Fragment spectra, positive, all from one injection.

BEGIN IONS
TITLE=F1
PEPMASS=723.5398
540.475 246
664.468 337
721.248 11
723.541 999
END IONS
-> A weak lead: SM 34:2;O2, C39H77N2O6P, [M+Na]+. RT = 316 s.
Peak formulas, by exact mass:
  540.475: C34H63NNaO2+
  664.468: C36H68NNaO6P+ (loss of C3H9N)
  723.541: C39H77N2NaO6P+ (precursor)

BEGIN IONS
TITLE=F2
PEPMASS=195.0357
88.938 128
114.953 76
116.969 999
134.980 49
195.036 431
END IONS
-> Likely inorganic or metal-containing ion. RT = 302 s

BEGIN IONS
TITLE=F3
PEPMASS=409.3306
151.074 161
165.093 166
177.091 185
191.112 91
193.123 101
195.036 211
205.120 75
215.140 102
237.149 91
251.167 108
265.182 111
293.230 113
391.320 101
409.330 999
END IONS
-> Best ion formula, uncertain: C25H45O4+. RT = 297 s

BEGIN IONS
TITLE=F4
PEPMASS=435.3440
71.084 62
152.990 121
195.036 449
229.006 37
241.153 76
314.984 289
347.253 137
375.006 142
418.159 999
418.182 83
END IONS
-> Best ion formula, uncertain: C27H47O4+. A better scan would help confirm this. Some main peaks are unassigned, so the spectrum may be mixed. RT = 273 s

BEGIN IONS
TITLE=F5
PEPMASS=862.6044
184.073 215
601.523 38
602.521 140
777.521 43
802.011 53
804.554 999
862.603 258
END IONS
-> Best ion formula, uncertain: C46H86NO13+. What was isolated is the M+2 isotope of that ion. RT = 329 s

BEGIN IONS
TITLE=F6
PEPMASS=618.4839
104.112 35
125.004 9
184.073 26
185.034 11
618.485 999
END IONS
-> Best ion formula, uncertain: C34H69NO6P+. RT = 299 s

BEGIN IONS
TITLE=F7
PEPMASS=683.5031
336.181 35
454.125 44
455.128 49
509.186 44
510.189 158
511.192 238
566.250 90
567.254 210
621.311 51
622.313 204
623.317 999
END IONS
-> Best ion formula, uncertain: C36H73N2NaO6P+. Some main peaks are unassigned, so the spectrum may be mixed. RT = 283 s

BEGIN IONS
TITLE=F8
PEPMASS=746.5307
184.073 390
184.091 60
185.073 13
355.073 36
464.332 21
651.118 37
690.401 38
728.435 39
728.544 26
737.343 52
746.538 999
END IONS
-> Likely the lipid PC 32:2;O (C40H76NO9P, [M+H]+). RT = 301 s.
Peak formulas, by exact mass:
  184.073: C5H15NO4P+
  746.538: C40H77NO9P+ (precursor)

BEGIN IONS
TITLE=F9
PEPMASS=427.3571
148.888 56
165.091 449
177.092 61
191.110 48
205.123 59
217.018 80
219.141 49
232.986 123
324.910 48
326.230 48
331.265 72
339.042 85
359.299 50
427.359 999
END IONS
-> Best ion formula, uncertain: C29H47O2+. RT = 294 s.
Structure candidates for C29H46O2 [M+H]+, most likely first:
  CC(C)=CCCC(C)=CCCC(C)CCCC1(C)CCc2c(C)c(O)c(C)c(C)c2O1, p=0.30
  C=CC(C(C)CCC=C(C)CCCC(C)C)C1(C)CCc2c(C)c(O)c(C)c(C)c2O1, p=0.03
  not listed, p=0.67
Peak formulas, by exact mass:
  165.091: C10H13O2+
  177.092: C11H13O2+
  205.123: C13H17O2+
  331.265: C22H35O2+ (loss of C7H12)
  427.359: C29H47O2+ (precursor)

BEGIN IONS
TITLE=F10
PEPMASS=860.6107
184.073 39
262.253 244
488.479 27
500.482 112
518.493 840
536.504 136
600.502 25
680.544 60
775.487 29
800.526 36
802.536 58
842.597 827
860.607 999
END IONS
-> A weak lead: Hex2Cer 34:2;O2, C46H85NO13, [M+H]+. RT = 321 s.
Peak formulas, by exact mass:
  262.253: C18H32N+
  518.493: C34H64NO2+
  536.504: C34H66NO3+
  802.536: C42H76NO13+ (loss of C4H10)
  842.597: C46H84NO12+ (loss of H2O)
  860.607: C46H86NO13+ (precursor)

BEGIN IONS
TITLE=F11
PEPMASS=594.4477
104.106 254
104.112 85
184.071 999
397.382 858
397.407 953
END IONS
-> The ion is C31H65NO7P+. A better scan would help confirm this. RT = 282 s

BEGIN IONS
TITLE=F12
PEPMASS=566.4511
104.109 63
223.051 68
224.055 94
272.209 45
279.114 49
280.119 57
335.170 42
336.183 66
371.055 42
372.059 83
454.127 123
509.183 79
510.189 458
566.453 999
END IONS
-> Best ion formula, uncertain: C30H65NO6P+. RT = 280 s

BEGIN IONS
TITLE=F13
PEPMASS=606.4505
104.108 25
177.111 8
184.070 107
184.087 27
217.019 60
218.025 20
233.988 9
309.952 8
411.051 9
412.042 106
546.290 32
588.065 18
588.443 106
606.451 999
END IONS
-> The ion is C32H65NO7P+. RT = 257 s

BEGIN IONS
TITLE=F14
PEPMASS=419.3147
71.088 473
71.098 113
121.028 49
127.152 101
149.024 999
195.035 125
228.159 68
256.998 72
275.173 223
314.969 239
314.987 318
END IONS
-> Likely formula C26H42O4 ([M+H]+, ion C26H43O4+). RT = 270 s

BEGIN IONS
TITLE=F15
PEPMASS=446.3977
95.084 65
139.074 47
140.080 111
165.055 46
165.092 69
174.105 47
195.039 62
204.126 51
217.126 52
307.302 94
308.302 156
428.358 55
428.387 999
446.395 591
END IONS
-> Tentative formulas, best first: C29H52NO2+ (27% of fragment height). If right, neutral C29H51NO2, [M+H]+. If C29H52NO2+: main product ions: 428.387 C29H50NO+, 165.092 C10H13O2+. RT = 303 s

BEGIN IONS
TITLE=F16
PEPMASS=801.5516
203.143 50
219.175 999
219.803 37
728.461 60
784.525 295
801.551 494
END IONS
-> Tentatively Irganox 3114, CC(C)(C)c1cc(Cn2c(=O)n(Cc3cc(C(C)(C)C)c(O)c(C(C)(C)C)c3)c(=O)n(Cc3cc(C(C)(C)C)c(O)c(C(C)(C)C)c3)c2=O)cc(C(C)(C)C)c1O (C48H69N3O6, [M+NH4]+). Likely class: Benzene and substituted derivatives. RT = 339 s.
Structure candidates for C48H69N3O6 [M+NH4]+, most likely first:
  Irganox 3114, CC(C)(C)c1cc(Cn2c(=O)n(Cc3cc(C(C)(C)C)c(O)c(C(C)(C)C)c3)c(=O)n(Cc3cc(C(C)(C)C)c(O)c(C(C)(C)C)c3)c2=O)cc(C(C)(C)C)c1O, p=0.66
  not listed, p=0.34
Peak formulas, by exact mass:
  203.143: C14H19O+
  219.175: C15H23O+
  728.461: C44H62N3O6+ (loss of C4H11N)
  784.525: C48H70N3O6+ (loss of NH3)
  801.551: C48H73N4O6+ (precursor)

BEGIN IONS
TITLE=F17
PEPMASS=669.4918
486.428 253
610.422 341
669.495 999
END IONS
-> Likely the lipid SM 30:1;O2 (C35H71N2O6P, [M+Na]+). A better scan would help confirm this. RT = 261 s.
Peak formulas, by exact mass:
  486.428: C30H57NNaO2+
  610.422: C32H62NNaO6P+ (loss of C3H9N)
  669.495: C35H71N2NaO6P+ (precursor)

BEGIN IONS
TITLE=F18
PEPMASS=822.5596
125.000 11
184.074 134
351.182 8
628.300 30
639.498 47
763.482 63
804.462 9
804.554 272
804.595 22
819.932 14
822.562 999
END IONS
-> Likely the lipid PC 38:6;O (C46H80NO9P, [M+H]+). RT = 276 s.
Peak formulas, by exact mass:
  125.000: C2H6O4P+
  184.074: C5H15NO4P+
  804.554: C46H79NO8P+ (loss of H2O)
  822.562: C46H81NO9P+ (precursor)

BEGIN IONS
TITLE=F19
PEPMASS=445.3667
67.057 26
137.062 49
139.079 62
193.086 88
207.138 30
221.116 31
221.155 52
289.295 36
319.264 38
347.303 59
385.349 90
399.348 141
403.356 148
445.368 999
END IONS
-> Best ion formula, uncertain: C29H49O3+. RT = 297 s.
Structure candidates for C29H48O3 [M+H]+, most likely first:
  CC(=O)OC1CC=C(C)C2CCC3(C)C(C(C)CCCC(C)C)CCC3C2CCC(=O)C1, p=0.19
  CC(=O)OC1CCC2(C)C(C1)C(=O)CC1C2CCC2(C)C(C(C)CCCC(C)C)CCC12, p=0.10
  CC(=O)OC1CCC2(C)C(CC(=O)C3C2CCC2(C)C(C(C)CCCC(C)C)CCC32)C1, p=0.07
  CC(=O)OC1CCC2(C)C(CCC3C4CCC(C(C)CCCC(C)C)C4(C)CC(=O)C32)C1, p=0.06
  CCCCCCCCC1CCC2C3C(=O)CC4CC(OC(C)=O)CCC4(C)C3CCC12C, p=0.05
  not listed, p=0.53
Peak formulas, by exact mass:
  193.086: C11H13O3+
  207.138: C13H19O2+
  221.116: C13H17O3+
  221.155: C14H21O2+
  319.264: C21H35O2+
  385.349: C27H45O+ (loss of C2H4O2)
  403.356: C27H47O2+ (loss of C2H2O)
  445.368: C29H49O3+ (precursor)

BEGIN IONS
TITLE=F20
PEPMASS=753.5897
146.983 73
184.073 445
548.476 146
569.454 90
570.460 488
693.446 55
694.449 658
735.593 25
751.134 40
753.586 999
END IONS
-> Best ion formula, uncertain: C43H82N2O6P+. RT = 338 s

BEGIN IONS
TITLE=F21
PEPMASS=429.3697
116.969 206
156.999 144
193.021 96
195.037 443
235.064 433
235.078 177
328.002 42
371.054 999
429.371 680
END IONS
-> The ion is C29H49O2+. A better scan would help confirm this. Some main peaks are unassigned, so the spectrum may be mixed. RT = 265 s

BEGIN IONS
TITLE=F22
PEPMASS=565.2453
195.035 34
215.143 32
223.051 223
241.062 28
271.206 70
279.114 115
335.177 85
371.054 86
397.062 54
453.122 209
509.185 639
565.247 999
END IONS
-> Best ion formula, uncertain: C29H43O7P2+. RT = 282 s.
Peak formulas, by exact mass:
  215.143: C15H19O+
  223.051: C11H12O3P+
  241.062: C11H14O4P+
  271.206: C19H27O+
  279.114: C15H20O3P+
  397.062: C17H19O7P2+
  453.122: C21H27O7P2+
  509.185: C25H35O7P2+ (loss of C4H8)
  565.247: C29H43O7P2+ (precursor)

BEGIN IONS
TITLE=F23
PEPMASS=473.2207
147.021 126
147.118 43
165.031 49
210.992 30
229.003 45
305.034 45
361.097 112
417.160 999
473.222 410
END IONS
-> Tentative formulas, best first: C23H39O6P2+ (97% of fragment height). Precursor loses C4H8 to 417.160. RT = 275 s

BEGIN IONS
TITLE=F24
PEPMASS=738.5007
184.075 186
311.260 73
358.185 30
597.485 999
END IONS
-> The ion is C41H73NO8P+. RT = 352 s

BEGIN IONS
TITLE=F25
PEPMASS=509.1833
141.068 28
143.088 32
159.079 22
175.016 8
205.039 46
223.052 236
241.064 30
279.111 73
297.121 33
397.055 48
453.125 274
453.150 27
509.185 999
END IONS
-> Likely metal adduct ion. RT = 284 s

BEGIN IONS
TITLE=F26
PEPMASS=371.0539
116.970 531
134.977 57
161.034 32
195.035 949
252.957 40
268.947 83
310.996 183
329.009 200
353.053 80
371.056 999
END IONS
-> Likely metal adduct ion. RT = 302 s

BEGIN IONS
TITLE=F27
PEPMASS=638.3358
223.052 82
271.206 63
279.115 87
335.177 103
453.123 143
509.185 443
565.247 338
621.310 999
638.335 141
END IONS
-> Best ion formula, uncertain: C33H54NO7P2+. RT = 280 s.
Structure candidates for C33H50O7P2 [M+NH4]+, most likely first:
  CC(C)(C)c1ccc(OP2OCC3(CO2)COP(=O)(Oc2ccc(C(C)(C)C)cc2C(C)(C)C)OC3)c(C(C)(C)C)c1, p=0.39
  not listed, p=0.61
Peak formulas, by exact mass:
  223.052: C11H12O3P+
  271.206: C19H27O+
  279.115: C15H20O3P+
  453.123: C21H27O7P2+
  509.185: C25H35O7P2+
  565.247: C29H43O7P2+ (loss of C4H11N)
  621.310: C33H51O7P2+ (loss of NH3)
  638.335: C33H54NO7P2+ (precursor)

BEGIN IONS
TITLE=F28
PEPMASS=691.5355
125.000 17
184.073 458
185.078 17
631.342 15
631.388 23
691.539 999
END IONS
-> Likely formula C37H75N2O7P ([M+H]+, ion C37H76N2O7P+). RT = 293 s.
Peak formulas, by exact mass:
  184.073: C5H15NO4P+
  691.539: C37H76N2O7P+ (precursor)

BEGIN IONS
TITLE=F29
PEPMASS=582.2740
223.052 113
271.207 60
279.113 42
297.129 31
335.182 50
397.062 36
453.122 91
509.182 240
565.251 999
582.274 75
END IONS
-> Best ion formula, uncertain: C29H46NO7P2+. RT = 285 s.
Peak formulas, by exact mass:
  223.052: C11H12O3P+
  271.207: C19H27O+
  279.113: C8H25O6P2+
  335.182: C26H23+
  453.122: C21H27O7P2+
  565.251: C29H43O7P2+ (loss of NH3)
  582.274: C29H46NO7P2+ (precursor)

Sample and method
Study organism: Homo sapiens/Rattus norvegicus
Method: QTOF positive mode
Dataset: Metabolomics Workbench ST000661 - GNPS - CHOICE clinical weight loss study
